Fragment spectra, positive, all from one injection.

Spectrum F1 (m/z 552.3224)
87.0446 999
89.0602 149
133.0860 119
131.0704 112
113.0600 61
Small ions: 133.0860 C6H13O3+, 131.0704 C6H11O3+, 113.0600 C6H9O2+, 89.0602 C4H9O2+, 87.0446 C4H7O2+. Formula: undetermined. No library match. Elutes at 227 s.

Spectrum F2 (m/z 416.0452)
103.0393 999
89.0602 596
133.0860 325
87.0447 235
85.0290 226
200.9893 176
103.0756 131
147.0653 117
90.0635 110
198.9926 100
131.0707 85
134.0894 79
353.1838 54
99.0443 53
[M+NH4]+ of C12H19Cl3O8; a weak lead is Sucralose, OCC1OC(OC2(CCl)OC(CCl)C(O)C2O)C(O)C(O)C1Cl or something close to it. What was isolated is the M+2 isotope of that ion. (p = 0.70). Elutes at 228 s.

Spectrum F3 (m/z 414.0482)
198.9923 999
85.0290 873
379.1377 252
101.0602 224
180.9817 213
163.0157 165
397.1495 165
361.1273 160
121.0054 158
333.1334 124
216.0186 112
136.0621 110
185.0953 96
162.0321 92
[M+NH4]+ of C12H19Cl3O8; probably Sucralose, OCC1OC(OC2(CCl)OC(CCl)C(O)C2O)C(O)C(O)C1Cl or a near isomer. Likely class: Organooxygen compounds. (p = 0.90). Elutes at 228 s.
Structure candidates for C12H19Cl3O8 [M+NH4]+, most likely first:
  Sucralose, OCC1OC(OC2(CCl)OC(CCl)C(O)C2O)C(O)C(O)C1Cl, p=0.25
  OCC1OC(CCl)(OC2OC(CCl)C(Cl)C(O)C2O)C(O)C1O, p=0.22
  OC1C(CCl)OC(OC2(CCl)OC(CCl)C(O)C2O)C(O)C1O, p=0.15
  OCC1(OC2OC(CCl)C(Cl)C(O)C2O)OC(CCl)C(O)C1O, p=0.10
  OCC1OC(OC2(CCl)OC(CO)C(Cl)C2O)C(O)C(O)C1Cl, p=0.06
  other, p=0.22
Assigned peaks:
  216.0186 C6H12Cl2NO3+
  198.9923 C6H9Cl2O3+
  180.9817 C6H7Cl2O2+
  163.0157 C6H8ClO3+
  162.0321 C6H9ClNO2+
  121.0054 C4H6ClO2+
  101.0602 C5H9O2+
  85.0290 C4H5O2+

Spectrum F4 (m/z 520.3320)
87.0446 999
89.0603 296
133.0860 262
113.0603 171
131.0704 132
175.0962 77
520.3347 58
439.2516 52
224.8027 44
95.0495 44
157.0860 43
[M+NH4]+ of C22H46O12; a weak lead is undecaethylene glycol, OCCOCCOCCOCCOCCOCCOCCOCCOCCOCCOCCO or something close to it. Likely class: Organooxygen compounds. (p = 0.59). Elutes at 230 s.
Structure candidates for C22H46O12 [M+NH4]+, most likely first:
  undecaethylene glycol, OCCOCCOCCOCCOCCOCCOCCOCCOCCOCCOCCO, p=0.35
  other, p=0.65
Assigned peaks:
  520.3347 precursor
  175.0962 C8H15O4+
  157.0860 C8H13O3+
  133.0860 C6H13O3+
  131.0704 C6H11O3+
  113.0603 C6H9O2+
  95.0495 C6H7O+
  89.0603 C4H9O2+
  87.0446 C4H7O2+

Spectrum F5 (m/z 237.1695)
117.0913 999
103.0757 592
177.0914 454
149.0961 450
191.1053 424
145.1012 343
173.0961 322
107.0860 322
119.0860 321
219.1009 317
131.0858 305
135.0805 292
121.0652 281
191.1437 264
Small ions: 119.0860 C9H11+, 117.0913 C6H13O2+, 107.0860 C8H11+, 103.0757 C5H11O2+. Formula: undetermined. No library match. Elutes at 233 s.

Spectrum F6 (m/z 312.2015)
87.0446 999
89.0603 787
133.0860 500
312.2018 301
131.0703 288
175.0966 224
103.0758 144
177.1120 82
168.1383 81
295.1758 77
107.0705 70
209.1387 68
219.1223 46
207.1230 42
Likely formula C13H26O7 ([M+NH4]+, ion C13H30NO7+). (p = 0.80). Elutes at 234 s.
Structure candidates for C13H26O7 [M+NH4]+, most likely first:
  COCCOCCOCCOCCOCCC(=O)OC, p=0.29
  OCCOCCOCCOCCOCCOCC1CO1, p=0.04
  COCCOCCOCCOCCOCCOCC=O, p=0.04
  other, p=0.63
Assigned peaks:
  312.2018 precursor
  295.1758 C13H27O7+
  219.1223 C10H19O5+
  209.1387 C9H21O5+
  207.1230 C9H19O5+
  177.1120 C8H17O4+
  168.1383 C10H18NO+
  133.0860 C6H13O3+
  131.0703 C6H11O3+
  107.0705 C4H11O3+
  103.0758 C5H11O2+
  89.0603 C4H9O2+
  87.0446 C4H7O2+

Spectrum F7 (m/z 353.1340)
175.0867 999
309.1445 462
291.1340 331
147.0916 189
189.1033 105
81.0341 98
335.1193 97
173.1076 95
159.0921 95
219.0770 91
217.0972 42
Likely Cc1cc2nc(C(=O)O)c(=O)n(CC(O)C(O)C(O)CO)c2cc1C (C16H20N2O7, [M+H]+). (p = 0.73). Elutes at 235 s.
Structure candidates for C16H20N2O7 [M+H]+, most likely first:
  Cc1cc2nc(C(=O)O)c(=O)n(CC(O)C(O)C(O)CO)c2cc1C, p=0.73
  Cc1cc2[nH]c(=O)c(C(=O)O)nc2c(CC(O)C(O)C(O)CO)c1C, p=0.03
  other, p=0.24
Assigned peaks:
  309.1445 C15H21N2O5+
  291.1340 C15H19N2O4+
  219.0770 C11H11N2O3+
  217.0972 C12H13N2O2+
  189.1033 C11H13N2O+
  175.0867 C10H11N2O+
  173.1076 C11H13N2+
  159.0921 C10H11N2+
  147.0916 C9H11N2+
  81.0341 C5H5O+

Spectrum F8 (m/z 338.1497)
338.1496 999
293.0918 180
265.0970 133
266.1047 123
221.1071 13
Likely Zolpidem carboxylic acid, Cc1ccc2nc(-c3ccc(C(=O)O)cc3)c(CC(=O)N(C)C)n2c1 (C19H19N3O3, [M+H]+). Likely class: Azoles. (p = 0.86). Elutes at 236 s.
Structure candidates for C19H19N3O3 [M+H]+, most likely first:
  Zolpidem carboxylic acid, Cc1ccc2nc(-c3ccc(C(=O)O)cc3)c(CC(=O)N(C)C)n2c1, p=0.86
  Cc1ccc(-c2nc3ccc(C(=O)O)cn3c2CC(=O)N(C)C)cc1, p=0.09
  other, p=0.05
Assigned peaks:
  338.1496 precursor
  293.0918 C17H13N2O3+
  266.1047 C16H14N2O2+•
  265.0970 C16H13N2O2+
  221.1071 C15H13N2+

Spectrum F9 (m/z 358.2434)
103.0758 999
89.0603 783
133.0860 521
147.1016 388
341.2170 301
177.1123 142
Likely COCCOCCOCCOCCOCCOCCOCCO (C15H32O8, [M+NH4]+). Likely class: Organooxygen compounds. (p = 0.76). Elutes at 238 s.
Structure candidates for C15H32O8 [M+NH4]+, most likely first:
  COCCOCCOCCOCCOCCOCCOCCO, p=0.76
  other, p=0.24
Assigned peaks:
  341.2170 C15H33O8+
  177.1123 C8H17O4+
  147.1016 C7H15O3+
  133.0860 C6H13O3+
  103.0758 C5H11O2+
  89.0603 C4H9O2+

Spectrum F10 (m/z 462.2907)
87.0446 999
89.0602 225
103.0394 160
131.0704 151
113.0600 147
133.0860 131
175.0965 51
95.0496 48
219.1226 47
Likely formula C19H40O11 ([M+NH4]+, ion C19H44NO11+). Likely class: Organooxygen compounds. (p = 0.75). Elutes at 238 s.
Structure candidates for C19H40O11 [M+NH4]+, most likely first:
  COC(O)COCCOCCOCCOCCOCCOCCOCCOCCO, p=0.18
  OCCOCCOCCOCCOCCOCCOCCOCCOCCOCO, p=0.05
  other, p=0.77
Assigned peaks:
  219.1226 C10H19O5+
  175.0965 C8H15O4+
  133.0860 C6H13O3+
  131.0704 C6H11O3+
  113.0600 C6H9O2+
  103.0394 C4H7O3+
  95.0496 C6H7O+
  89.0602 C4H9O2+
  87.0446 C4H7O2+

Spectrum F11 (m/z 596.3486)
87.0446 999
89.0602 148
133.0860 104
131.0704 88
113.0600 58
Small ions: 133.0860 C6H13O3+, 131.0704 C6H11O3+, 113.0600 C6H9O2+, 89.0602 C4H9O2+, 87.0446 C4H7O2+. Formula: undetermined. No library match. Elutes at 239 s.

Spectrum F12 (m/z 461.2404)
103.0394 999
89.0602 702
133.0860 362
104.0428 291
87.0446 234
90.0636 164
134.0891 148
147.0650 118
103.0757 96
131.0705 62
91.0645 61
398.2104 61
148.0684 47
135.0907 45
Small ions: 133.0860 C6H13O3+, 131.0705 C6H11O3+, 103.0757 C5H11O2+, 103.0394 C4H7O3+, 89.0602 C4H9O2+, 87.0446 C4H7O2+. Possible markers: 133.0860 (polyethylene glycol unit), 89.0602 (polyethylene glycol unit). Formula: undetermined. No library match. Elutes at 243 s.

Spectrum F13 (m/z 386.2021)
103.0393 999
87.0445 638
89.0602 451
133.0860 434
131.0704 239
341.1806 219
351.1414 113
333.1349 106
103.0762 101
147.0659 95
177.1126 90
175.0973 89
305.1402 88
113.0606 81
Likely formula C15H28O10 ([M+NH4]+, ion C15H32NO10+). (p = 0.88). Elutes at 245 s.
Assigned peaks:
  341.1806 C14H29O9+
  177.1126 C8H17O4+
  175.0973 C8H15O4+
  147.0659 C6H11O4+
  133.0860 C6H13O3+
  131.0704 C6H11O3+
  113.0606 C6H9O2+
  103.0762 C5H11O2+
  103.0393 C4H7O3+
  89.0602 C4H9O2+
  87.0445 C4H7O2+

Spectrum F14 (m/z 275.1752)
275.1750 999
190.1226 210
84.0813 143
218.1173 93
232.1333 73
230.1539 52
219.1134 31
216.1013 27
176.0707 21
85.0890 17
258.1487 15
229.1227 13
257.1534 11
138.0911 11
Tentative composition C16H23N2O2+. (p = 0.79). Elutes at 248 s.
Structure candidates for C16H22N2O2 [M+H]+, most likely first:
  Cc1cc2c(c3c1NC(=O)C3(C)C)OC(C)(CN)C2C, p=0.14
  other, p=0.86
Assigned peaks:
  275.1750 precursor
  258.1487 C16H20NO2+
  232.1333 C14H18NO2+
  230.1539 C15H20NO+
  229.1227 C15H17O2+
  219.1134 C12H15N2O2+
  218.1173 C13H16NO2+
  190.1226 C12H16NO+
  176.0707 C10H10NO2+
  138.0911 C8H12NO+
  84.0813 C5H10N+

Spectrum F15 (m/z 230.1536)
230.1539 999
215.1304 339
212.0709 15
Likely formula C15H19NO ([M+H]+, ion C15H20NO+). (p = 0.84). Elutes at 248 s.
Assigned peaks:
  230.1539 precursor
  215.1304 C14H17NO+•

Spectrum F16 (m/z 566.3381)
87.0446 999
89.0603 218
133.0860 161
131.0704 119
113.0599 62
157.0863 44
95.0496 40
Tentative composition C23H52NO14+. (p = 0.58). Elutes at 249 s.
Structure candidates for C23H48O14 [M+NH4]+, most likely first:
  OCCOCCOCCOCCOCCOC(CO)(CO)OCCOCCOCCOCCOCCO, p=0.37
  other, p=0.63
Assigned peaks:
  157.0863 C8H13O3+
  133.0860 C6H13O3+
  131.0704 C6H11O3+
  113.0599 C6H9O2+
  95.0496 C6H7O+
  89.0603 C4H9O2+
  87.0446 C4H7O2+

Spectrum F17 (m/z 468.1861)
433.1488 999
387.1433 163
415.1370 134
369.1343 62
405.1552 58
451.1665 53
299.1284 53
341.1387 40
Likely formula C22H26O10 ([M+NH4]+, ion C22H30NO10+). Elutes at 250 s.

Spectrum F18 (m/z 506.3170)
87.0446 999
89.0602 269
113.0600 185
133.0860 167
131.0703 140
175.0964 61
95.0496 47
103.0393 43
Tentative composition C21H48NO12+. Likely class: Organooxygen compounds. (p = 0.69). Elutes at 251 s.
Structure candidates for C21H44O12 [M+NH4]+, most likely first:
  OCCOCCOCC(COCCOCCO)(COCCOCCO)COCCOCCO, p=0.10
  COC(O)COCCOCCOCCOCCOCCOCCOCCOCCOCCO, p=0.05
  other, p=0.85
Assigned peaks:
  175.0964 C8H15O4+
  133.0860 C6H13O3+
  131.0703 C6H11O3+
  113.0600 C6H9O2+
  103.0393 C4H7O3+
  95.0496 C6H7O+
  89.0602 C4H9O2+
  87.0446 C4H7O2+

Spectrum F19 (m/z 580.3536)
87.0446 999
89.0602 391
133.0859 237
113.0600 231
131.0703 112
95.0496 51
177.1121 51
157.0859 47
Tentative composition C24H54NO14+. Likely class: Organooxygen compounds. (p = 0.66). Elutes at 252 s.
Structure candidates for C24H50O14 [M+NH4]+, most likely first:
  OCCOCCOCCOCCOCCOCCOCCOCCOCCOCCOCCOCCOO, p=0.20
  OCCOCCOCCOCCOCCOCCOOCCOCCOCCOCCOCCOCCO, p=0.04
  other, p=0.76
Assigned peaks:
  177.1121 C8H17O4+
  157.0859 C8H13O3+
  133.0859 C6H13O3+
  131.0703 C6H11O3+
  113.0600 C6H9O2+
  95.0496 C6H7O+
  89.0602 C4H9O2+
  87.0446 C4H7O2+

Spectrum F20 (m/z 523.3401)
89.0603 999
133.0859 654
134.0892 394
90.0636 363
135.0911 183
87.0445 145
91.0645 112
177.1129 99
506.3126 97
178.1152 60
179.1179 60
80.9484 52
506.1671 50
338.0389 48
Small ions: 133.0859 C6H13O3+, 89.0603 C4H9O2+, 87.0445 C4H7O2+. Possible markers: 133.0859 (polyethylene glycol unit), 89.0603 (polyethylene glycol unit). Formula: undetermined. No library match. Elutes at 256 s.

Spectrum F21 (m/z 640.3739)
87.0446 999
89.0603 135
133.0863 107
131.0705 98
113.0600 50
Small ions: 133.0863 C6H13O3+, 131.0705 C6H11O3+, 113.0600 C6H9O2+, 89.0603 C4H9O2+, 87.0446 C4H7O2+. Formula: undetermined. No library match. Elutes at 256 s.

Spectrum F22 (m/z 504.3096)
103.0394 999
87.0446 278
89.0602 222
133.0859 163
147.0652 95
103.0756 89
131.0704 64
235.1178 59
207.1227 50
Likely undecaethylene glycol, OCCOCCOCCOCCOCCOCCOCCOCCOCCOCCOCCO (C22H46O12, [M+H]+). What was isolated is the M+1 isotope of that ion. (p = 0.72). Elutes at 257 s.

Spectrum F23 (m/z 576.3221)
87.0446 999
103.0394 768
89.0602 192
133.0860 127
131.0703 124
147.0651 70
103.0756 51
[M+NH4]+ of C24H46O14; best candidate, uncertain: CC(=O)OCCOCCOCCOCCOCCOCCOCCOCCOCCOCCOCC(=O)O. Likely class: Carboxylic acids and derivatives. (p = 0.52). Elutes at 258 s.
Structure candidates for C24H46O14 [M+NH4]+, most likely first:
  CC(=O)OCCOCCOCCOCCOCCOCCOCCOCCOCCOCCOCC(=O)O, p=0.52
  O=CCOCCOCCOCCOCCOCCOCCOCCOCCOCCOCCOCC(=O)O, p=0.06
  other, p=0.42
Assigned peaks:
  147.0651 C6H11O4+
  133.0860 C6H13O3+
  131.0703 C6H11O3+
  103.0756 C5H11O2+
  103.0394 C4H7O3+
  89.0602 C4H9O2+
  87.0446 C4H7O2+

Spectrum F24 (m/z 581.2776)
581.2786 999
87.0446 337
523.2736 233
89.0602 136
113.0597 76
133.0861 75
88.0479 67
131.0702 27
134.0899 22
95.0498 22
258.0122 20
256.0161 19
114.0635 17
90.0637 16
Likely formula C24H46O14 ([M+Na]+, ion C24H46NaO14+). Likely class: Carboxylic acids and derivatives. This ion alone may not settle the call. (p = 0.90). Elutes at 258 s.
Assigned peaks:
  581.2786 precursor
  523.2736 C22H44NaO12+
  133.0861 C6H13O3+
  131.0702 C6H11O3+
  113.0597 C6H9O2+
  95.0498 C6H7O+
  89.0602 C4H9O2+
  87.0446 C4H7O2+

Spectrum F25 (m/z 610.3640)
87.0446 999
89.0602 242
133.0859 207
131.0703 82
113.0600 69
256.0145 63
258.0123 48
Small ions: 133.0859 C6H13O3+, 131.0703 C6H11O3+, 113.0600 C6H9O2+, 89.0602 C4H9O2+, 87.0446 C4H7O2+. Possible markers: 133.0859 (polyethylene glycol unit), 89.0602 (polyethylene glycol unit). Formula: undetermined. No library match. Elutes at 259 s.

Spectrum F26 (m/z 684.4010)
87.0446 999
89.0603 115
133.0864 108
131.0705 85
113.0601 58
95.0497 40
Small ions: 133.0864 C6H13O3+, 131.0705 C6H11O3+, 113.0601 C6H9O2+, 89.0603 C4H9O2+, 87.0446 C4H7O2+. Formula: undetermined. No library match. Elutes at 264 s.

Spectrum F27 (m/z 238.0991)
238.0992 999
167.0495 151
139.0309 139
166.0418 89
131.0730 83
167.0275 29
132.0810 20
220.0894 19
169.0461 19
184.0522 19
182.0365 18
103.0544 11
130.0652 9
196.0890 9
[M+H-H2O]+ of C13H18ClNO2; best candidate, uncertain: Radafaxine, CC1NC(C)(C)COC1(O)c1cccc(Cl)c1. Likely class: Oxazinanes. (p = 0.66). Elutes at 268 s.
Structure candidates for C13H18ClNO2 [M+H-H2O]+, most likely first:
  Radafaxine, CC1NC(C)(C)COC1(O)c1cccc(Cl)c1, p=0.66
  hydroxybupropion, CC(NC(C)(C)CO)C(=O)c1cccc(Cl)c1, p=0.23
  other, p=0.11
Assigned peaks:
  238.0992 precursor
  220.0894 C13H15ClN+
  196.0890 C11H15ClN+
  184.0522 C9H11ClNO+
  182.0365 C9H9ClNO+
  167.0495 C9H10ClN+•
  166.0418 C9H9ClN+
  139.0309 C8H8Cl+
  132.0810 C9H10N+
  131.0730 C9H9N+•
  130.0652 C9H8N+
  103.0544 C8H7+

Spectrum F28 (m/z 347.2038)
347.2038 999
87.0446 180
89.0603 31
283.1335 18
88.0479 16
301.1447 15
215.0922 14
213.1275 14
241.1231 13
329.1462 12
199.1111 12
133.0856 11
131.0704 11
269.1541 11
Likely formula C15H32O7 ([M+Na]+, ion C15H32NaO7+). Likely class: Organooxygen compounds. This ion alone may not settle the call. (p = 0.85). Elutes at 270 s.
Assigned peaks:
  347.2038 precursor
  133.0856 C6H13O3+
  131.0704 C6H11O3+
  89.0603 C4H9O2+
  87.0446 C4H7O2+

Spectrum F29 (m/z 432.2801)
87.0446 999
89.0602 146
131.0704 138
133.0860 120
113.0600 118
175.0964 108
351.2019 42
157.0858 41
Likely Nonaethylene glycol, OCCOCCOCCOCCOCCOCCOCCOCCOCCO (C18H38O10, [M+NH4]+). Likely class: Organooxygen compounds. (p = 0.79). Elutes at 270 s.
Structure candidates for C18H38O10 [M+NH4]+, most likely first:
  Nonaethylene glycol, OCCOCCOCCOCCOCCOCCOCCOCCOCCO, p=0.79
  other, p=0.21
Assigned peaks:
  351.2019 C16H31O8+
  175.0964 C8H15O4+
  157.0858 C8H13O3+
  133.0860 C6H13O3+
  131.0704 C6H11O3+
  113.0600 C6H9O2+
  89.0602 C4H9O2+
  87.0446 C4H7O2+

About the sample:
Source given for the study: environmental samples
Acquired on: Q Exactive
Preparation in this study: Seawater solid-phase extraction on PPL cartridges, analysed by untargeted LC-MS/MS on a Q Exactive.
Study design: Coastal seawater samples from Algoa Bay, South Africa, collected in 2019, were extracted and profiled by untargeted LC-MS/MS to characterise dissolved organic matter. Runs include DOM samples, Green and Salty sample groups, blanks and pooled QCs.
Material: coastal sea water DOM
Extract: PPL solid-phase extraction
Study: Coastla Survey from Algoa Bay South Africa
